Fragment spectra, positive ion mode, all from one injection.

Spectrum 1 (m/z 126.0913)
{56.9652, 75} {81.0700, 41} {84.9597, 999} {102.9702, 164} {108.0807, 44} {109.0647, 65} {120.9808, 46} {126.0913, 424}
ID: The ion is C7H12NO+. Much of the strong signal is not assigned to this ion. Retention time: 2.2 min.

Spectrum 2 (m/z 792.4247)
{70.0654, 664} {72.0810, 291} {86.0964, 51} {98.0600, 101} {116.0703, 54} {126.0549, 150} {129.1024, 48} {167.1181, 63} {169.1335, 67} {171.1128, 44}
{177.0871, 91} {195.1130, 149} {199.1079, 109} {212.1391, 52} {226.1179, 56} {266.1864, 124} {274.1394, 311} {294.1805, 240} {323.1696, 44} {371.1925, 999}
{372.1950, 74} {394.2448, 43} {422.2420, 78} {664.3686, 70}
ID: Fragments with one fitting formula: 167.1181 C9H15N2O+, 116.0703 C5H10NO2+, 86.0964 C5H12N+, 72.0810 C4H10N+, 70.0654 C4H8N+. Commonly read as 70.0654 (proline immonium), though other structures fit. No formula scored well. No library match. Retention time: 2.3 min.

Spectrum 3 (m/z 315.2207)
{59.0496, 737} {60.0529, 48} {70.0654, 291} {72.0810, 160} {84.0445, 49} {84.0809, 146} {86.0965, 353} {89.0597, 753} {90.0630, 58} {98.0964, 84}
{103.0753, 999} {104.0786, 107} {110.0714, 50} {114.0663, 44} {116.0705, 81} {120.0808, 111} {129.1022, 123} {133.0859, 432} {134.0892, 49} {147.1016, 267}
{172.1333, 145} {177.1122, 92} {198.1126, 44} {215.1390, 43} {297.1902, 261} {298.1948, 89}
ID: Best ion formula, uncertain: C13H32NO7+. What was isolated is the M+1 isotope of that ion. Retention time: 2.4 min.

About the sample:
Organism or sample type: Homo sapiens
Instrument: Q Exactive
Study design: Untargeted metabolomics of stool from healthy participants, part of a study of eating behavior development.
Material: stool
Clinical group: healthy
Method: C18 RP-UHPLC, Q Exactive, positive mode
Extract: ethanol-water (9:1)
Title: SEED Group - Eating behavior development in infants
